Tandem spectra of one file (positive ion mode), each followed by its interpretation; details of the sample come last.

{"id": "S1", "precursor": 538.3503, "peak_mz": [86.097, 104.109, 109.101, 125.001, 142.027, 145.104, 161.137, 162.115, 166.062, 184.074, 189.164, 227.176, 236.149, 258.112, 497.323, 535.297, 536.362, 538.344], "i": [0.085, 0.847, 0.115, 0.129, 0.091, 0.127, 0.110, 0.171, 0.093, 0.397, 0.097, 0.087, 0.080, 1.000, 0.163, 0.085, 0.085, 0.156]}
Tentatively the lipid LPC 18:1;O (C26H52NO8P, [M+H]+). Confidence 0.59. Elutes at 5.1 min.
Annotated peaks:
  497.323 = C24H50O8P+ (loss of C2H3N)
  236.149 = C10H22NO5+
  189.164 = C14H21+
  184.074 = C5H15NO4P+
  166.062 = C5H13NO3P+
  142.027 = C2H9NO4P+
  125.001 = C2H6O4P+
  109.101 = C8H13+
  86.097 = C5H12N+

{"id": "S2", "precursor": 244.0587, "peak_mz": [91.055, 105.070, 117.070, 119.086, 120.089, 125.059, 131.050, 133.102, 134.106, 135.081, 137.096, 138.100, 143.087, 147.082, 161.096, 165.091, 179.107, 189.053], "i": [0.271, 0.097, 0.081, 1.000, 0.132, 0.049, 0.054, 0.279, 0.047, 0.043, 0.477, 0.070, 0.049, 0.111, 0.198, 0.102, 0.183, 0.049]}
Ion C11H11NNaO4+, likely [M+Na]+ of C11H11NO4; structure open. Another ion of the same compound would help confirm this. Confidence 0.89. Elutes at 3.0 min.
Annotated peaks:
  189.053 = C9H10NaO3+ (loss of C2HNO)
  147.082 = C10H11O+ (loss of CNNaO3)
  135.081 = C9H11O+ (loss of C2NNaO3)
  131.050 = C9H7O+ (loss of C2H4NNaO3)
  119.086 = C9H11+ (loss of C2NNaO4)
  117.070 = C9H9+ (loss of C2H2NNaO4)
  105.070 = C8H9+ (loss of C3H2NNaO4)
  91.055 = C7H7+ (loss of C4H4NNaO4)

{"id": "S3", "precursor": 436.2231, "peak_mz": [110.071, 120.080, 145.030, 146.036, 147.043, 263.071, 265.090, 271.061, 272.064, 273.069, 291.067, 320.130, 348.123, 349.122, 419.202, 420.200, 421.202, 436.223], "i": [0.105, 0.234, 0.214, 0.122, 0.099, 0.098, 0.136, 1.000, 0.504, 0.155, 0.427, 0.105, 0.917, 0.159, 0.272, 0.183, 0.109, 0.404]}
Ion formula probably C25H30N3O4+. Confidence 0.55. Elutes at 3.4 min.
Annotated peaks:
  436.223 = precursor
  421.202 = C24H27N3O4+•
  349.122 = C20H17N2O4+ (loss of C5H13N)
  348.123 = C21H18NO4+ (loss of C4H12N2)
  320.130 = C20H18NO3+ (loss of C5H12N2O)
  291.067 = C18H11O4+ (loss of C7H19N3)
  271.061 = C13H9N3O4+•
  263.071 = C17H11O3+ (loss of C8H19N3O)
  146.036 = C7H4N3O+
  145.030 = C9H5O2+
  120.080 = C8H10N+
  110.071 = C5H8N3+

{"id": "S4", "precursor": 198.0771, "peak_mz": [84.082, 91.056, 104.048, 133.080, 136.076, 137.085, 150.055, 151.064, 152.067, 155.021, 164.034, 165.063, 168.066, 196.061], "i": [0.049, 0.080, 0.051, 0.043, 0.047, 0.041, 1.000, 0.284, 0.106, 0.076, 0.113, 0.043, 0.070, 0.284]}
Ion C9H12NO4+, likely [M+H]+ of C9H11NO4; structure open. Confidence 0.76. Elutes at 0.5 min.
Annotated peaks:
  168.066 = C8H10NO3+ (loss of CH2O)
  151.064 = C8H9NO2+•
  150.055 = C8H8NO2+ (loss of CH4O2)
  136.076 = C8H10NO+ (loss of CH2O3)

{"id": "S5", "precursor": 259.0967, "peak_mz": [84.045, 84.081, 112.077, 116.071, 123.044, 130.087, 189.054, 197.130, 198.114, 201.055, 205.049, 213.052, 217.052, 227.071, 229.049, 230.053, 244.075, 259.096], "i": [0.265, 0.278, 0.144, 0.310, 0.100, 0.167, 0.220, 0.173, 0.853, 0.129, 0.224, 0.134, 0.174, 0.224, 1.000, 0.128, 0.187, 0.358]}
Mass differences fit CH4O to 227.071. Low-mass fragments fit 130.087 C6H12NO2+, 116.071 C5H10NO2+, 112.077 C6H10NO+, 84.081 C5H10N+, 84.045 C4H6NO+. Possible markers: 84.081 (lysine or pipecolate immonium), 84.045 (glutamate or glutamine fragment). No formula scored well. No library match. Elutes at 0.5 min.

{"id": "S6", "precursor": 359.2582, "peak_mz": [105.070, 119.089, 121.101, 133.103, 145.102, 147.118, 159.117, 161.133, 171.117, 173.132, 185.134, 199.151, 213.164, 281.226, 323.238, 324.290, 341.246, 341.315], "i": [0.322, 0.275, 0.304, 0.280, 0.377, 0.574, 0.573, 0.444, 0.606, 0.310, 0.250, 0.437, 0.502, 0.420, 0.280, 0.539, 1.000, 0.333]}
[M+H-2H2O]+ of C23H38O5, probably Norcholic acid, CC(CC(=O)O)C1CCC2C3C(O)CC4CC(O)CCC4(C)C3CC(O)C12C. Confidence 0.74. Elutes at 4.9 min.
Annotated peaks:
  323.238 = C23H31O+ (loss of 2 H2O)
  281.226 = C21H29+ (loss of C2H6O3)
  213.164 = C16H21+ (loss of C7H14O3)
  185.134 = C14H17+ (loss of C9H18O3)
  171.117 = C13H15+ (loss of C10H20O3)
  161.133 = C12H17+ (loss of C11H18O3)
  159.117 = C12H15+
  147.118 = C11H15+
  145.102 = C11H13+
  121.101 = C9H13+
  105.070 = C8H9+
Possible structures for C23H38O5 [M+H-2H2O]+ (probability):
  Norcholic acid, CC(CC(=O)O)C1CCC2C3C(O)CC4CC(O)CCC4(C)C3CC(O)C12C (74%)
  Noravicholic acid, CC(CC(=O)O)C1C(O)CC2C3C(O)CC4CC(O)CCC4(C)C3CCC21C (5%)
  not listed (21%)

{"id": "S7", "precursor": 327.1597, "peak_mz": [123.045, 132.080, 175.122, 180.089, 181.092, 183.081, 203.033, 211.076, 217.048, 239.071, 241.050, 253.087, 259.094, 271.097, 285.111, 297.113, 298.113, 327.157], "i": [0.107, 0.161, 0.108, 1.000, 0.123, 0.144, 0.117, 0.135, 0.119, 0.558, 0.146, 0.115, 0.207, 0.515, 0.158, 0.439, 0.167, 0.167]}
Ion C20H23O4+, likely [M+H]+ of C20H22O4; structure open. Elutes at 0.6 min.

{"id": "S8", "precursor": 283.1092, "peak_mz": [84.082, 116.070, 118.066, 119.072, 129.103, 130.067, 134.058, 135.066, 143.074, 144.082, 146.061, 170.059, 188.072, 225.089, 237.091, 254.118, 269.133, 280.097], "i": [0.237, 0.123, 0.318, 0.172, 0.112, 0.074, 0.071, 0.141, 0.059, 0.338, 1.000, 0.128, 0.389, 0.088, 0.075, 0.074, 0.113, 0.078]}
Low-mass fragments fit 144.082 C10H10N+, 118.066 C8H8N+, 116.070 C5H10NO2+, 84.082 C5H10N+. Possible markers: 84.082 (lysine or pipecolate immonium). No formula scored well. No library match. Elutes at 2.5 min.

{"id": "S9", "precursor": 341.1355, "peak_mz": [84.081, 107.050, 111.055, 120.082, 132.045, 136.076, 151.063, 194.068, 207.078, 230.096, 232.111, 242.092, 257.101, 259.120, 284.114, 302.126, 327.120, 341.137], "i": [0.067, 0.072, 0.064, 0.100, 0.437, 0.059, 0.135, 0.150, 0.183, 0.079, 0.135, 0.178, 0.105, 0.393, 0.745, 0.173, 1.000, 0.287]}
Formula candidates: C15H21N2O7+, score 0.56; C16H17N6O3+, score 0.09. If right, neutral C15H20N2O7, [M+H]+. If C15H21N2O7+: main product ions: 327.120 C14H19N2O7+, 302.126 C13H20NO7+, 284.114 C13H18NO6+, 259.120 C12H19O6+, 207.078 C10H11N2O3+, 136.076 C8H10NO+, 132.045 C8H6NO+, 120.082 C8H10N+, 111.055 C5H7N2O+, 107.050 C7H7O+, 84.081 C5H10N+. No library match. Elutes at 1.1 min.

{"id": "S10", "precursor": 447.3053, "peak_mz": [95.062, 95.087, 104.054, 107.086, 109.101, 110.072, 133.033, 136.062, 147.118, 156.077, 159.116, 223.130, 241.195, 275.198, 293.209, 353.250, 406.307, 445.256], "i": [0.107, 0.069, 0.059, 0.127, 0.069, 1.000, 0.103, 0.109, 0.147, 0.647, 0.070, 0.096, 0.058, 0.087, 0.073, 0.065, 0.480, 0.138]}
Low-mass fragments fit 147.118 C11H15+, 109.101 C8H13+, 107.086 C8H11+. No formula scored well. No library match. Elutes at 4.3 min.

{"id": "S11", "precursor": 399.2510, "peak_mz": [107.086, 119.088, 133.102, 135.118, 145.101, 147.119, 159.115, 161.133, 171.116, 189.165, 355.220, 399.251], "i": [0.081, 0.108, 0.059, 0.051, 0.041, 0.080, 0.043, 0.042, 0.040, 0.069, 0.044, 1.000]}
Ion formula probably C23H36NaO4+. Confidence 0.72. Elutes at 5.3 min.
Annotated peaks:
  399.251 = precursor
  189.165 = C14H21+
  161.133 = C12H17+
  135.118 = C10H15+
  133.102 = C10H13+
  107.086 = C8H11+

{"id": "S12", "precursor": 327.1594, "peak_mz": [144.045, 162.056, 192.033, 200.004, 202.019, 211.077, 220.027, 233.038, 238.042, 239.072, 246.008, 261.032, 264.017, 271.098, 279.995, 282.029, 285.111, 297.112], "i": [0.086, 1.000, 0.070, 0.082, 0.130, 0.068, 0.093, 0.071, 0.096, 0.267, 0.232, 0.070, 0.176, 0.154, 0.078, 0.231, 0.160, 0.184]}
Ion formula probably C20H23O4+. A better scan would help confirm this. Some main peaks are unassigned, so the spectrum may be mixed. Elutes at 1.7 min.

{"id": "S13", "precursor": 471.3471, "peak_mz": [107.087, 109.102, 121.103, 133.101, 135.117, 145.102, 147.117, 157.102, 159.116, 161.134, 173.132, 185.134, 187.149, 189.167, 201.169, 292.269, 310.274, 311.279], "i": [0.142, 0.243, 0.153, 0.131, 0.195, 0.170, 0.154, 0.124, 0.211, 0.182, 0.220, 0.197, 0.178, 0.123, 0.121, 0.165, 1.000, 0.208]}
Ion formula C30H47O4+; adduct and structure open. Elutes at 5.3 min.

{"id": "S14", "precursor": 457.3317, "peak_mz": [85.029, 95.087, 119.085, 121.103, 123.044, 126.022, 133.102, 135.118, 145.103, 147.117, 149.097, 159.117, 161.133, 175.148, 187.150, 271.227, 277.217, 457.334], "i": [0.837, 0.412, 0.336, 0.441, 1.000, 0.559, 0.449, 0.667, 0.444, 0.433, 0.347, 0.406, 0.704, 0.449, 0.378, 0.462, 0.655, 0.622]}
Ion formula C29H45O4+; adduct and structure open. A better scan would help confirm this. Confidence 0.98. Elutes at 5.4 min.
Annotated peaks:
  457.334 = precursor
  277.217 = C18H29O2+ (loss of C11H16O2)
  271.227 = C16H31O3+ (loss of C13H14O)
  187.150 = C14H19+
  175.148 = C13H19+
  161.133 = C12H17+
  159.117 = C12H15+
  149.097 = C10H13O+
  147.117 = C11H15+
  135.118 = C10H15+
  133.102 = C10H13+
  123.044 = C7H7O2+
  121.103 = C9H13+
  95.087 = C7H11+
  85.029 = C4H5O2+

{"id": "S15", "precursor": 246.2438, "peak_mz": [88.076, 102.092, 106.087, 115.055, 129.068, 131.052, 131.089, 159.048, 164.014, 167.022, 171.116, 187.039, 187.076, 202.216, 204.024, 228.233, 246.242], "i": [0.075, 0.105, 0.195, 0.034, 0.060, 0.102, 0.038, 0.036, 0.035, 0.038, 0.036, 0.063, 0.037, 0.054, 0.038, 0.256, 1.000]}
Ion C14H32NO2+, likely [M+H]+ of C14H31NO2; structure open. Confidence 0.71. Elutes at 4.5 min.
Annotated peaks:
  246.242 = precursor
  228.233 = C14H30NO+ (loss of H2O)
  202.216 = C12H28NO+ (loss of C2H4O)
  106.087 = C4H12NO2+ (loss of C10H20)
  102.092 = C5H12NO+ (loss of C9H20O)
  88.076 = C4H10NO+ (loss of C10H22O)
Possible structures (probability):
  2-[decyl(2-hydroxyethyl)amino]ethanol, CCCCCCCCCCN(CCO)CCO as [M+H]+ (10%)
  Myristic acid, CCCCCCCCCCCCCC(=O)O as [M+NH4]+ (10%)
  not listed (80%)

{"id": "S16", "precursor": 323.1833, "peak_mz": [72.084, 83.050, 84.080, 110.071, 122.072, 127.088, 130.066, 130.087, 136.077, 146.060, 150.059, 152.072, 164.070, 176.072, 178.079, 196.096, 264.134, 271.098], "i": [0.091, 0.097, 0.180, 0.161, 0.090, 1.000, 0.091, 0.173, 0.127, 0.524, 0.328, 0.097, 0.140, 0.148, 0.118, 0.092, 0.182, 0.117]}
Low-mass fragments fit 130.066 C9H8N+, 127.088 C6H11N2O+, 110.071 C5H8N3+, 84.080 C5H10N+, 83.050 C5H7O+. Possible markers: 110.071 (histidine immonium), 84.080 (lysine or pipecolate immonium). No formula scored well. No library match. Elutes at 0.4 min.

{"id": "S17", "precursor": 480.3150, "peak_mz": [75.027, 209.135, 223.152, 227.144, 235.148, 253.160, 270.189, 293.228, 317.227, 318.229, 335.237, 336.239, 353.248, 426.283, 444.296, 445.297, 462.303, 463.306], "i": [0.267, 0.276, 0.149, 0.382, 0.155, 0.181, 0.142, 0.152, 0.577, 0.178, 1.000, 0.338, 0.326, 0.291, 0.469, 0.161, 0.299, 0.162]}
[M+H]+ of C27H45NO4S, probably CSCCNC(=O)CCC(C)C1CCC2C3C(=O)CC4CC(O)CCC4(C)C3CC(O)C12C. Class: Steroids and steroid derivatives. Confidence 0.73. Elutes at 5.1 min.
Annotated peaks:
  462.303 = C27H44NO3S+ (loss of H2O)
  444.296 = C27H42NO2S+ (loss of 2 H2O)
  426.283 = C27H40NOS+ (loss of 3 H2O)
  353.248 = C24H33O2+ (loss of C3H13NO2S)
  335.237 = C24H31O+ (loss of C3H15NO3S)
  317.227 = C24H29+ (loss of C3H17NO4S)
  270.189 = C15H28NOS+
  253.160 = C18H21O+
  235.148 = C18H19+
  227.144 = C16H19O+
  223.152 = C14H23S+
  209.135 = C16H17+
  75.027 = C3H7S+
Possible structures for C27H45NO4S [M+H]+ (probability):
  CSCCNC(=O)CCC(C)C1CCC2C3C(=O)CC4CC(O)CCC4(C)C3CC(O)C12C (73%)
  not listed (27%)

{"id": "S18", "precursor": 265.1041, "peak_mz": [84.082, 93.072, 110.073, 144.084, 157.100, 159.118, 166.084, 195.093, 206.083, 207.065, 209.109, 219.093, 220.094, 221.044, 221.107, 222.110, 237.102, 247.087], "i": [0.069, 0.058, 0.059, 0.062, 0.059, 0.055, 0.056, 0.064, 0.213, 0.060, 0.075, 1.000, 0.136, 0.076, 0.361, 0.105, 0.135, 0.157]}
No formula scored well. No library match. Elutes at 3.0 min.

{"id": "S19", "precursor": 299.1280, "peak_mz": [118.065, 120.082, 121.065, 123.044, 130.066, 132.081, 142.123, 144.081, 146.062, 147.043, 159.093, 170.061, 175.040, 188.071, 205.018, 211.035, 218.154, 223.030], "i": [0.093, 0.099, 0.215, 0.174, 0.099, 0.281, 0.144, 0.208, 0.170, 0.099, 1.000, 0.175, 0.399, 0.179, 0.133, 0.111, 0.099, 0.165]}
Ion formula C18H19O4+; adduct and structure open. Another ion of the same compound would help confirm this. Some main peaks are unassigned, so the spectrum may be mixed. Elutes at 2.8 min.

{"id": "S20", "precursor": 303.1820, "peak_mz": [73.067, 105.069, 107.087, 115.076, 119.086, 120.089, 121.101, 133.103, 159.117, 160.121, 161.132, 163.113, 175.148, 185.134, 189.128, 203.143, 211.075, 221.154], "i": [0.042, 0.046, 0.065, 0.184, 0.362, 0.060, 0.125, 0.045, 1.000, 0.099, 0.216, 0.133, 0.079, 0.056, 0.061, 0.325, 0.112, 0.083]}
Ion formula probably C15H27O6+. Confidence 0.75. Elutes at 3.3 min.
Annotated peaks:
  221.154 = C14H21O2+ (loss of CH6O4)
  203.143 = C14H19O+ (loss of CH8O5)
  189.128 = C13H17O+ (loss of C2H10O5)
  185.134 = C14H17+ (loss of CH10O6)
  175.148 = C13H19+ (loss of C2H8O6)
  163.113 = C11H15O+ (loss of C4H12O5)
  161.132 = C12H17+ (loss of C3H10O6)
  159.117 = C12H15+ (loss of C3H12O6)
  133.103 = C10H13+ (loss of C5H14O6)
  121.101 = C9H13+ (loss of C6H14O6)
  119.086 = C9H11+ (loss of C6H16O6)
  115.076 = C6H11O2+ (loss of C9H16O4)
  107.087 = C8H11+ (loss of C7H16O6)

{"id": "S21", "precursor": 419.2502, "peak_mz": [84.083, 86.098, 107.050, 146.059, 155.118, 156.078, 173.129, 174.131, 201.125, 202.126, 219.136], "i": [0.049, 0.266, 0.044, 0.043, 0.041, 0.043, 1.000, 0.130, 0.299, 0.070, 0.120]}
Ion C18H35N4O7+, likely [M+H]+ of C18H34N4O7; structure open. Confidence 0.85. Elutes at 2.7 min.
Annotated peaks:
  219.136 = C9H19N2O4+
  201.125 = C9H17N2O3+
  173.129 = C8H17N2O2+
  156.078 = C6H10N3O2+
  155.118 = C8H15N2O+
  107.050 = C7H7O+
  86.098 = C5H12N+

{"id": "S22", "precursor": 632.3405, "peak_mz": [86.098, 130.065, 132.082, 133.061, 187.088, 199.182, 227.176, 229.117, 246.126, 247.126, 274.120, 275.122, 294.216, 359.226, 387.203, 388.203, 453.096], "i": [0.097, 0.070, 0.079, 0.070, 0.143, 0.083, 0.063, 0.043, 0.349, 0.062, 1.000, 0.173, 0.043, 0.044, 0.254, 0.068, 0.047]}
[M+H]+ of C30H45N7O8; a weak lead is CCC(C)C(NC(=O)C(CC(C)C)NC(=O)C(Cc1c[nH]c2ccccc12)NC(=O)C(N)CO)C(=O)NC(CC(N)=O)C(=O)O or something close to it. Confidence 0.52. Elutes at 3.6 min.
Annotated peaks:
  294.216 = C11H28N5O4+
  274.120 = C14H16N3O3+
  247.126 = C17H15N2+
  227.176 = C12H23N2O2+
  199.182 = C11H23N2O+
  187.088 = C11H11N2O+
  133.061 = C4H9N2O3+
  130.065 = C9H8N+
Possible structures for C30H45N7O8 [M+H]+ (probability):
  CCC(C)C(NC(=O)C(CC(C)C)NC(=O)C(Cc1c[nH]c2ccccc12)NC(=O)C(N)CO)C(=O)NC(CC(N)=O)C(=O)O (13%)
  CC(C)CC(NC(=O)C(CC(C)C)NC(=O)C(Cc1c[nH]c2ccccc12)NC(=O)C(N)CO)C(=O)NC(CC(N)=O)C(=O)O (in silico) (4%)
  not listed (83%)

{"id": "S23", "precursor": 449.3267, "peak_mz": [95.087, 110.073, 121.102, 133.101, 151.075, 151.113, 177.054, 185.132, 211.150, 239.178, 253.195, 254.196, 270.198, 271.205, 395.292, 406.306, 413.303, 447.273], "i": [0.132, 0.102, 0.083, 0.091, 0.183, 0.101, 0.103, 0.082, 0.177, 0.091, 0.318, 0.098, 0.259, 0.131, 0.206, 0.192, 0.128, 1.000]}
Ion formula C27H45O5+; adduct and structure open. A better scan would help confirm this. Elutes at 4.5 min.

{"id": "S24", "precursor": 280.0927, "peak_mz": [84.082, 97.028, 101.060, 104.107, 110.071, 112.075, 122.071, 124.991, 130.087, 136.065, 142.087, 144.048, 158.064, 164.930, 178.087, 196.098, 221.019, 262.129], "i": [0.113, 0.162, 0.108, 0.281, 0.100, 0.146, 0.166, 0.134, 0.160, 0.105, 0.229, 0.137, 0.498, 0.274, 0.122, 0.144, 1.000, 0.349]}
Tentatively Glycero-3-phosphocholine, C[N+](C)(C)CCOP(=O)([O-])OCC(O)CO (C8H20NO6P, [M+Na]+). A better scan would help confirm this. Confidence 0.53. Elutes at 0.2 min.
Annotated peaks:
  221.019 = C5H11NaO6P+ (loss of C3H9N)
  142.087 = C7H12NO2+ (loss of CH8NaO4P)
  130.087 = C6H12NO2+ (loss of C2H8NaO4P)
  112.075 = C4H11NNaO+ (loss of C4H9O5P)
  104.107 = C5H14NO+ (loss of C3H6NaO5P)
  101.060 = C5H9O2+ (loss of C3H11NNaO4P)
  97.028 = C5H5O2+ (loss of C3H15NNaO4P)
  84.082 = C5H10N+ (loss of C3H10NaO6P)
Possible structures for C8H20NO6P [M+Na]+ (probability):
  Glycero-3-phosphocholine, C[N+](C)(C)CCOP(=O)([O-])OCC(O)CO (53%)
  beta-glycerylphosphocholine, C[N+](C)(C)CCOP(=O)([O-])OC(CO)CO (7%)
  not listed (40%)

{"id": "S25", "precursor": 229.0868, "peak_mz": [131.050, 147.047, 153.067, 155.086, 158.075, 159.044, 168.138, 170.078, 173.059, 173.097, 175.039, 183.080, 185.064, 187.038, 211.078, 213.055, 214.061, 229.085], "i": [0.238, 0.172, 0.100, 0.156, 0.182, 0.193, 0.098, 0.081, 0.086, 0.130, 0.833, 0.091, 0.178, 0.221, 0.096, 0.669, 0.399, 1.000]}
Mass differences fit C2H2O3 to 155.086. Low-mass fragments fit 155.086 C12H11+. No formula scored well. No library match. Elutes at 1.3 min.

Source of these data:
Source: Mus musculus
Acquired on: maXis
This injection: material: feces; time: day 15; health: healthy; sex: male; extract: 50% methanol; method: C18 reverse phase, positive ESI, Bruker maXis Impact; treatment: Salmonella infection
Project: SEED - Mouse Fecal Samples
